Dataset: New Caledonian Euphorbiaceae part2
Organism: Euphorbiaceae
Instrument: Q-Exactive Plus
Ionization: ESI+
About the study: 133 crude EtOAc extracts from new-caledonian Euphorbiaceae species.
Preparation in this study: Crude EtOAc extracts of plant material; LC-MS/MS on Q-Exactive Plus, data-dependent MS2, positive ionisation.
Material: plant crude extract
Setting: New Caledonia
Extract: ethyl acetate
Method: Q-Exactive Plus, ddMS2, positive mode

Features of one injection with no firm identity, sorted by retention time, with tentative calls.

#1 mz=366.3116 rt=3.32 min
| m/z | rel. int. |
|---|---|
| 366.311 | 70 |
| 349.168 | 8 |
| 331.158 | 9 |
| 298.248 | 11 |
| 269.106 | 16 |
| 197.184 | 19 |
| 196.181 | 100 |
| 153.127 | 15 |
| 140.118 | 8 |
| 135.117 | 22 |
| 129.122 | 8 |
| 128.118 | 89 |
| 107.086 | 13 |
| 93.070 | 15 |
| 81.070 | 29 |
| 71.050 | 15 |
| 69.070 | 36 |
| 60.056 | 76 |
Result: Fragments with one fitting formula: 153.127 C10H17O+, 140.118 C7H14N3+, 128.118 C6H14N3+, 107.086 C8H11+, 93.070 C7H9+, 81.070 C6H9+, 71.050 C4H7O+, 69.070 C5H9+.

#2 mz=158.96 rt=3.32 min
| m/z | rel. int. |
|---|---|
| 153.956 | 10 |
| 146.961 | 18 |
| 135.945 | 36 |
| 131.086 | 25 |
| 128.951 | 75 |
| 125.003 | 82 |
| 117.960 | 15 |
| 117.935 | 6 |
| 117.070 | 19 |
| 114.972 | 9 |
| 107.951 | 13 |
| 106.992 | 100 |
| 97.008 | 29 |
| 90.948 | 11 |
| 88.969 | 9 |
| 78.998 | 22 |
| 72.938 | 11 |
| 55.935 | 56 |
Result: Reads as inorganic or metal-containing ion.

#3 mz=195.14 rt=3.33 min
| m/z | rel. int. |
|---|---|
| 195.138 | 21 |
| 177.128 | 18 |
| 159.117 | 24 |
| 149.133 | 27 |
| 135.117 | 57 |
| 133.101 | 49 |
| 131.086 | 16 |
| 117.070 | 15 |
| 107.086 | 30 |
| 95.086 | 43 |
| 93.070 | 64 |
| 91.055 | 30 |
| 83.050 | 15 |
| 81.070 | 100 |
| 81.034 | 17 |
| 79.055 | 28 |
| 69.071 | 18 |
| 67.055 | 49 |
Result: Fragments with one fitting formula: 149.133 C11H17+, 133.101 C10H13+, 107.086 C8H11+, 95.086 C7H11+, 93.070 C7H9+, 91.055 C7H7+, 83.050 C5H7O+, 81.070 C6H9+, 81.034 C5H5O+, 79.055 C6H7+, 69.071 C5H9+, 67.055 C5H7+. Commonly read as 91.055 (benzyl or tropylium), though other structures fit.

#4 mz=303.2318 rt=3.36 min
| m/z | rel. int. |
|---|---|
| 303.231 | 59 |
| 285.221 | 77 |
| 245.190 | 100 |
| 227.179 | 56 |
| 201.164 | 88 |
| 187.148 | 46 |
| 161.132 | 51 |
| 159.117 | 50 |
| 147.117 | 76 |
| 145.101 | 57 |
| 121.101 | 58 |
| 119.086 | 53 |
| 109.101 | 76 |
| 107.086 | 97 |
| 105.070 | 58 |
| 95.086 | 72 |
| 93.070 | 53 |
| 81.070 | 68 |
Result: Fragments with one fitting formula: 147.117 C11H15+, 145.101 C11H13+, 119.086 C9H11+, 109.101 C8H13+, 107.086 C8H11+, 105.070 C8H9+, 95.086 C7H11+, 93.070 C7H9+, 81.070 C6H9+.

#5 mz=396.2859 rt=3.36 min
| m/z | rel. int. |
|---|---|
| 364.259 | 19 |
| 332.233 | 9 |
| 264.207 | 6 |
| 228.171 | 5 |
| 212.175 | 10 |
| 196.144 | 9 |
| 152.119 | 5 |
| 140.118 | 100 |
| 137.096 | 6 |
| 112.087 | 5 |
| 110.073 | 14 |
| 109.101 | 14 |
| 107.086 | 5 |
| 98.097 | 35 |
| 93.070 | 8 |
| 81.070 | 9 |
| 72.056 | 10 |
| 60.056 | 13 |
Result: Fragments with one fitting formula: 140.118 C7H14N3+, 137.096 C9H13O+, 112.087 C5H10N3+, 109.101 C8H13+, 107.086 C8H11+, 98.097 C6H12N+, 93.070 C7H9+, 81.070 C6H9+, 72.056 C2H6N3+.

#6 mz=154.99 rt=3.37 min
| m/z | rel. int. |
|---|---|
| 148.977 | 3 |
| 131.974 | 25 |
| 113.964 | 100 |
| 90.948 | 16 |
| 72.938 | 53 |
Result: Reads as inorganic or metal-containing ion.

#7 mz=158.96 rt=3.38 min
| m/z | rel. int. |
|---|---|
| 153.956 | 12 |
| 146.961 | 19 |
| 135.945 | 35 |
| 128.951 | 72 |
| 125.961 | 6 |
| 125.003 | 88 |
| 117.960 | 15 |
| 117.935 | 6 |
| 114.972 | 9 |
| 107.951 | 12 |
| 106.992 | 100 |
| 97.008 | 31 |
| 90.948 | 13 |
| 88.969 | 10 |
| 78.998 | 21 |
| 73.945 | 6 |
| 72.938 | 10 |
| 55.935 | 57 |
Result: Reads as inorganic or metal-containing ion.

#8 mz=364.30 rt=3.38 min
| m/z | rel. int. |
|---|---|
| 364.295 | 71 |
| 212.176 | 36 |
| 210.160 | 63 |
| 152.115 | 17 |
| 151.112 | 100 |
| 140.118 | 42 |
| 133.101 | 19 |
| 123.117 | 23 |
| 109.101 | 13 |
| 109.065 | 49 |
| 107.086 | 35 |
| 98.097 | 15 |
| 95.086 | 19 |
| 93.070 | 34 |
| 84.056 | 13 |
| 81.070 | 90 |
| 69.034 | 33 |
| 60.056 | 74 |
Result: Fragments with one fitting formula: 140.118 C7H14N3+, 133.101 C10H13+, 123.117 C9H15+, 109.101 C8H13+, 109.065 C7H9O+, 107.086 C8H11+, 98.097 C6H12N+, 95.086 C7H11+, 93.070 C7H9+, 84.056 C3H6N3+, 81.070 C6H9+, 69.034 C4H5O+.

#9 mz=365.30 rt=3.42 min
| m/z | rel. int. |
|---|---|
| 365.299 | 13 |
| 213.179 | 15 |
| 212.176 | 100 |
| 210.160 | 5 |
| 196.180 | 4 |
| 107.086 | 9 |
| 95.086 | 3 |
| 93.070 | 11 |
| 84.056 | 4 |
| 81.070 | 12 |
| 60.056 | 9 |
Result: Best ion formula, uncertain: C21H38N3O2+. The selected precursor is its M+1 isotope peak.

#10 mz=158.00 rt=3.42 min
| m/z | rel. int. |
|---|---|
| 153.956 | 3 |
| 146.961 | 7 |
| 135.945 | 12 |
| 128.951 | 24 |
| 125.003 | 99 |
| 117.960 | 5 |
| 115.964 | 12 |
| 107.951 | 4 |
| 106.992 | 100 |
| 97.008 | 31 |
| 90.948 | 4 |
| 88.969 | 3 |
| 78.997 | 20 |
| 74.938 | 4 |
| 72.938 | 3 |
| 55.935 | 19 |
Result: Reads as inorganic or metal-containing ion.

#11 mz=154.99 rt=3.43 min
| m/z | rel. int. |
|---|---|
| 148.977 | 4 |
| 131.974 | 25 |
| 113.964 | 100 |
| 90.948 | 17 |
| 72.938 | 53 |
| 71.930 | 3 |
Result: Reads as inorganic or metal-containing ion.

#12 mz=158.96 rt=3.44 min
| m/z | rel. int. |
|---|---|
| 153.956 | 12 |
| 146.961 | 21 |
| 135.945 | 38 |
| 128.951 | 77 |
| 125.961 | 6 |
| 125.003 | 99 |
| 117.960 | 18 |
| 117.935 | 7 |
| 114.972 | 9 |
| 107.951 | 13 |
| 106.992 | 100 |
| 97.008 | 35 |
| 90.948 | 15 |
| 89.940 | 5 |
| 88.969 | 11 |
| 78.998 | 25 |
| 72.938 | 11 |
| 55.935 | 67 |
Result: Reads as inorganic or metal-containing ion.

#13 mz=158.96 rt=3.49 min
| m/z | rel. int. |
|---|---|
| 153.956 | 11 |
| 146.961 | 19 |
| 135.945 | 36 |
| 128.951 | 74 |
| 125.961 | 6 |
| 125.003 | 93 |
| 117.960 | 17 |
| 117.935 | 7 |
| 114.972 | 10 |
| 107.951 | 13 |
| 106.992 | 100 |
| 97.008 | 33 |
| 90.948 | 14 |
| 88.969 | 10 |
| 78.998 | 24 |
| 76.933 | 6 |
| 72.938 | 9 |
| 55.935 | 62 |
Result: Reads as inorganic or metal-containing ion.

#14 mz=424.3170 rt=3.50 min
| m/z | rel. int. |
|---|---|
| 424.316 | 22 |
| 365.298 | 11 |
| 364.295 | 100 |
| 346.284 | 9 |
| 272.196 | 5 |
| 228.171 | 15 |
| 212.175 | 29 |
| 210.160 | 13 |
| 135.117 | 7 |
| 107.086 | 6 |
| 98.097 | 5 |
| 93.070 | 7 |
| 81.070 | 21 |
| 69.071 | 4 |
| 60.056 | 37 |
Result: Fragments with one fitting formula: 107.086 C8H11+, 98.097 C6H12N+, 93.070 C7H9+, 81.070 C6H9+.

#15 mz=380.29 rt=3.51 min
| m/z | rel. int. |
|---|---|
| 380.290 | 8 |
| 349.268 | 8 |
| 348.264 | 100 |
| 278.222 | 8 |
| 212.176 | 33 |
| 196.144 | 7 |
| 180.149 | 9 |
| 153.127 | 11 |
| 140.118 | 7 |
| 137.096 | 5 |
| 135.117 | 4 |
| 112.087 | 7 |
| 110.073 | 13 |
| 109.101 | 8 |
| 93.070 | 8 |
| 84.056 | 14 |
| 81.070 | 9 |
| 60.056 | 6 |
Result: Fragments with one fitting formula: 153.127 C10H17O+, 140.118 C7H14N3+, 137.096 C9H13O+, 112.087 C5H10N3+, 109.101 C8H13+, 93.070 C7H9+, 84.056 C3H6N3+, 81.070 C6H9+.

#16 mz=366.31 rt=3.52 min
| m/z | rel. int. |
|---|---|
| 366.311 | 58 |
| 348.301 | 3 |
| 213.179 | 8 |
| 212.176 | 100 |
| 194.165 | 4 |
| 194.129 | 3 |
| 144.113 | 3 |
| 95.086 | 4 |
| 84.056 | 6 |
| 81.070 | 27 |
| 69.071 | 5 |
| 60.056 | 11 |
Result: Fragments with one fitting formula: 84.056 C3H6N3+, 81.070 C6H9+, 69.071 C5H9+.

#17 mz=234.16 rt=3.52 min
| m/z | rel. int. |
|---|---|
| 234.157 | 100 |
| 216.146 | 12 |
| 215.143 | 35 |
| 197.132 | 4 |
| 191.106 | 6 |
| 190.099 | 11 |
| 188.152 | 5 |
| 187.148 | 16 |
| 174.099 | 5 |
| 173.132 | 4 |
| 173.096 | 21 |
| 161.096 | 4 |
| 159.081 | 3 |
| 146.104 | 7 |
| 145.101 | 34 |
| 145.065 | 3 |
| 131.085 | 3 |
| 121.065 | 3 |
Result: Fragments with one fitting formula: 145.101 C11H13+, 131.085 C10H11+, 121.065 C8H9O+.

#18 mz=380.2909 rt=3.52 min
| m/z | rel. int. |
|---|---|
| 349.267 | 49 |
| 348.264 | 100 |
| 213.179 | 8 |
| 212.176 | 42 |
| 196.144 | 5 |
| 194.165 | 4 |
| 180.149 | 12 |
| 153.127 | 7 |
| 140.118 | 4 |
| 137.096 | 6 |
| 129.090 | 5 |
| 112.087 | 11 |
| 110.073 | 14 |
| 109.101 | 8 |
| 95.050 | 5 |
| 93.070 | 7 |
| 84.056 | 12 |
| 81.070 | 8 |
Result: Fragments with one fitting formula: 153.127 C10H17O+, 137.096 C9H13O+, 112.087 C5H10N3+, 109.101 C8H13+, 93.070 C7H9+, 84.056 C3H6N3+, 81.070 C6H9+.

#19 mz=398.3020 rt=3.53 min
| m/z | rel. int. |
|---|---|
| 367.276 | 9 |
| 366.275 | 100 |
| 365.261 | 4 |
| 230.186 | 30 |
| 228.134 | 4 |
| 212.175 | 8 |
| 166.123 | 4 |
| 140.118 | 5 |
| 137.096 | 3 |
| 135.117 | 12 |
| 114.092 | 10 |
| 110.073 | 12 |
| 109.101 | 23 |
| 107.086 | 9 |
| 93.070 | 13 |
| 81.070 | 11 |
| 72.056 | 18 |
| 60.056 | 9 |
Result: Fragments with one fitting formula: 114.092 C6H12NO+, 109.101 C8H13+, 107.086 C8H11+, 93.070 C7H9+, 81.070 C6H9+, 72.056 C2H6N3+.

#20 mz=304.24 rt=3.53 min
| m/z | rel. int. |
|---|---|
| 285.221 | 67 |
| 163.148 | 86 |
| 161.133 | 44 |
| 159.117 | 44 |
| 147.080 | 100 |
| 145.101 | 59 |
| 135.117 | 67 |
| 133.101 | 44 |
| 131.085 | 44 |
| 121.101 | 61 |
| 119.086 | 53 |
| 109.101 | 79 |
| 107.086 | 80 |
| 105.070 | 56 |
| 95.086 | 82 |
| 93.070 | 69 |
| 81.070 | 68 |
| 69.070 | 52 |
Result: Fragments with one fitting formula: 163.148 C12H19+, 161.133 C12H17+, 159.117 C12H15+, 145.101 C11H13+, 133.101 C10H13+, 131.085 C10H11+, 119.086 C9H11+, 109.101 C8H13+, 107.086 C8H11+, 105.070 C8H9+, 95.086 C7H11+, 93.070 C7H9+, 81.070 C6H9+, 69.070 C5H9+.

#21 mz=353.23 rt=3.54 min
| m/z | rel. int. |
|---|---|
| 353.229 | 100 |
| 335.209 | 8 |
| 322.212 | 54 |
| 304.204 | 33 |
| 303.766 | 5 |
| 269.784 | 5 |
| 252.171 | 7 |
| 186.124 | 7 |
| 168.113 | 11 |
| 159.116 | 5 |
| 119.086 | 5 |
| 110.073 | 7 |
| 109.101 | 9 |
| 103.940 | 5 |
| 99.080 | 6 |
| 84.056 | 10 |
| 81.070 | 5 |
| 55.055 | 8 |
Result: Fragments with one fitting formula: 168.113 C8H14N3O+, 119.086 C9H11+, 109.101 C8H13+, 84.056 C3H6N3+, 81.070 C6H9+, 55.055 C4H7+.

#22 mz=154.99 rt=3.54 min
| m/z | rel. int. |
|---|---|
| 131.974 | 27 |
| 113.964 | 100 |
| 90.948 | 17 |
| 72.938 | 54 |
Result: Reads as inorganic or metal-containing ion.

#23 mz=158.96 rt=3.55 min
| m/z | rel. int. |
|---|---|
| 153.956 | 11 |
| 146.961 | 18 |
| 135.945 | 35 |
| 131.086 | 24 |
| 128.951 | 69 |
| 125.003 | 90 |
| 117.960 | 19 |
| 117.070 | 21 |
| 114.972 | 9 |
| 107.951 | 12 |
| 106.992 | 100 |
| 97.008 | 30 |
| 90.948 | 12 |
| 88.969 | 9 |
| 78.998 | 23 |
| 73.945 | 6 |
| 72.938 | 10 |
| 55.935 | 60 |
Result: Reads as inorganic or metal-containing ion.

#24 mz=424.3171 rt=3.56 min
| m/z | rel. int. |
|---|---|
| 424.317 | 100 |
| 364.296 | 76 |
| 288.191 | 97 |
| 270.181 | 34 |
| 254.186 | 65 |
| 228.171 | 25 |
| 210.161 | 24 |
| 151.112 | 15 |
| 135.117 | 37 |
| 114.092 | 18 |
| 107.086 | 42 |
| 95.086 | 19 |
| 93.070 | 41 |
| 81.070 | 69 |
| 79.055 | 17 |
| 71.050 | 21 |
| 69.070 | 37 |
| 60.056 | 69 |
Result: Fragments with one fitting formula: 151.112 C10H15O+, 114.092 C6H12NO+, 107.086 C8H11+, 95.086 C7H11+, 93.070 C7H9+, 81.070 C6H9+, 79.055 C6H7+, 71.050 C4H7O+, 69.070 C5H9+.

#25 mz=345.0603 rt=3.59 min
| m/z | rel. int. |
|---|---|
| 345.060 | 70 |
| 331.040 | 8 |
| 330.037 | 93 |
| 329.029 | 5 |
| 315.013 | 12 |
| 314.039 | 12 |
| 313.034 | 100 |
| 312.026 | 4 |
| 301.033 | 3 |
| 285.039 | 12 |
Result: No annotation.
